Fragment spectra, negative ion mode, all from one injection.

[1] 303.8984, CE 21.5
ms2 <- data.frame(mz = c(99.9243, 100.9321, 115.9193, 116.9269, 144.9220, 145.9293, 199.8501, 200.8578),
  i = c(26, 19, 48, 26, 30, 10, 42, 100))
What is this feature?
Reads as inorganic or metal-containing ion. It comes off at 534 s.

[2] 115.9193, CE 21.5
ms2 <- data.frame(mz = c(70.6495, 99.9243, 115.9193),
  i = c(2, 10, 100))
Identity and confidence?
Reads as inorganic or metal-containing ion. This scan alone may not settle the call. It comes off at 534 s.

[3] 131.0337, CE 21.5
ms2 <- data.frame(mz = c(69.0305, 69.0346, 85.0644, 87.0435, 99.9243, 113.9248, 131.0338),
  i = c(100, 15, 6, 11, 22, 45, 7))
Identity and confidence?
No confident formula. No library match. The spectrum may be mixed. It comes off at 535 s.

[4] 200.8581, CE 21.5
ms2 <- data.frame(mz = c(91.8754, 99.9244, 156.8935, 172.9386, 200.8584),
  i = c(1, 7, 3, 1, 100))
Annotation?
Reads as inorganic or metal-containing ion. It comes off at 535 s.

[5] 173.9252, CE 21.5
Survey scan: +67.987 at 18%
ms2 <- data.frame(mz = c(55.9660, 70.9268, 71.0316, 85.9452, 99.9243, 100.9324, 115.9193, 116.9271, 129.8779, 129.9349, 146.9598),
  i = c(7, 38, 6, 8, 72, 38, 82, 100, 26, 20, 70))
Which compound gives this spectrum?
Reads as inorganic or metal-containing ion. It comes off at 536 s.

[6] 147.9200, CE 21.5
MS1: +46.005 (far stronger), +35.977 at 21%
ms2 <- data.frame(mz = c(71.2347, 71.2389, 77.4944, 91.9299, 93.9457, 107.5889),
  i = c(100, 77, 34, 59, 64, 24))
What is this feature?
Reads as inorganic or metal-containing ion. This scan alone may not settle the call. It comes off at 536 s.

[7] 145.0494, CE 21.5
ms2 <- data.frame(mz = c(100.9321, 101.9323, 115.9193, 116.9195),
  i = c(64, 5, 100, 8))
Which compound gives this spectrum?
Reads as inorganic or metal-containing ion. The spectrum may be mixed. It comes off at 537 s.

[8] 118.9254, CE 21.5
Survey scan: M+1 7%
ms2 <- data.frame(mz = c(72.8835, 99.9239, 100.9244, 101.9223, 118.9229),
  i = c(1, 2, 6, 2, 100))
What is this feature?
Reads as inorganic or metal-containing ion. It comes off at 537 s.

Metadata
Organism or sample type: Solanum lycopersicum
Mass spectrometer: Thermo Q Exactive Plus Orbitrap
Preparation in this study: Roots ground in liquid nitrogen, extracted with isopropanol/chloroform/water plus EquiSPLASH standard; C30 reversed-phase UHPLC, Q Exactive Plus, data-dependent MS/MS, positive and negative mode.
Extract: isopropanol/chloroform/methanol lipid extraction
Treatment: hypoxia (48 h waterlogging)
Material: roots
Method: C30 reversed phase, negative mode
Strain: Moneymaker
Project: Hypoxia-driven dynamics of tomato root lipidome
